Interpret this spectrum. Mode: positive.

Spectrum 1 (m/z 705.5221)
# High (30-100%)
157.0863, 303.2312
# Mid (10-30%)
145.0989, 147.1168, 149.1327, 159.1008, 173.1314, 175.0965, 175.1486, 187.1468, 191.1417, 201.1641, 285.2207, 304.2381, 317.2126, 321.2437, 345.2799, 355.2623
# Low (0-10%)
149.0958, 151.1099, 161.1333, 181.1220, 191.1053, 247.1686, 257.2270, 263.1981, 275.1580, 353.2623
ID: Fragments with one fitting formula: 173.1314 C13H17+, 149.0958 C10H13O+. Retention time: 4.7 min.

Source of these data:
MS platform: maXis
Sample metadata: run type: standard; material: synthetic acyl ester mixture with fatty acid C20:3; method: LC-MS/MS, maXis Q-ToF, positive mode
Study: Synthetic mixtures of acyl esters
Tags: acyl esters, lipid
Repository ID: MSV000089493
